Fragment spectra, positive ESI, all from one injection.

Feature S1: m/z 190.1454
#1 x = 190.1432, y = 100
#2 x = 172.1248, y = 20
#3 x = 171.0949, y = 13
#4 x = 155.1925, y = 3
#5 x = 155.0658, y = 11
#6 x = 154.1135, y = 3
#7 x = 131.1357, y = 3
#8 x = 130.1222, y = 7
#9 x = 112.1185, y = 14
Composition C9H20NO3+; not identified further. This scan alone may not settle the call. Eluted at 2.0 min.

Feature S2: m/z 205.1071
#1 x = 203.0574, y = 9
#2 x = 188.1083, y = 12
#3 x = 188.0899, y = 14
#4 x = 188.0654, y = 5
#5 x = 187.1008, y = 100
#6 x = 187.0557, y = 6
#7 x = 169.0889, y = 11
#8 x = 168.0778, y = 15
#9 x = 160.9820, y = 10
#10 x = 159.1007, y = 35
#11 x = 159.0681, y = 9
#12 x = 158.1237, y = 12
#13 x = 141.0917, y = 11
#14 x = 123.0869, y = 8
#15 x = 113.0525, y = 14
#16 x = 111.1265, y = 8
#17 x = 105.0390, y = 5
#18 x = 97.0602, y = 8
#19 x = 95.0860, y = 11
Ion formula probably C9H17O5+. Another ion of the same compound would help confirm this. Much of the strong signal is not assigned to this ion. Eluted at 2.4 min.

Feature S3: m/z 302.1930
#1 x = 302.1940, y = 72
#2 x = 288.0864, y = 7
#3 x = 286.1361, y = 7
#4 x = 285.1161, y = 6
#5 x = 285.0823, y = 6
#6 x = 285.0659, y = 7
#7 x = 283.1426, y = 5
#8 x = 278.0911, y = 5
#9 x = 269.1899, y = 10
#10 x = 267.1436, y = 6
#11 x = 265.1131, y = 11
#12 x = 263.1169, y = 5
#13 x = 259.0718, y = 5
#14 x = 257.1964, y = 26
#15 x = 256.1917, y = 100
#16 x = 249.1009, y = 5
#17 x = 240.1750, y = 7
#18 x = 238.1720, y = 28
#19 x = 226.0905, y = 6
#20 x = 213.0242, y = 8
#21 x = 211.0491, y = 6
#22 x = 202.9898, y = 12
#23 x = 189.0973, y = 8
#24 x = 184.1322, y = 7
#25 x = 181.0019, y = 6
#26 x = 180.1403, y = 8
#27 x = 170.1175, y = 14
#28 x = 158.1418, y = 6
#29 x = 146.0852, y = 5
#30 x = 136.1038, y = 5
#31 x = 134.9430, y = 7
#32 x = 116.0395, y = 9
C15H28NO5+; most likely C15H27NO5 as [M+H]+. No structure assigned. This scan alone may not settle the call. Estimated probability 0.72. Eluted at 2.6 min.
Peak formulas, by exact mass: m/z 170.1175 C9H16NO2+; m/z 180.1403 C11H18NO+; m/z 184.1322 C10H18NO2+; m/z 256.1917 C14H26NO3+ (CH2O2 lost); m/z 302.1940 C15H28NO5+ (precursor)

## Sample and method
Source given for the study: environmental samples
MS platform: maXis
Run details: material: soil swab near human cadaver; treatment: cadaver decomposition; method: reverse phase C18, positive ESI, maXis II; setting: semi-arid steppe facility
Data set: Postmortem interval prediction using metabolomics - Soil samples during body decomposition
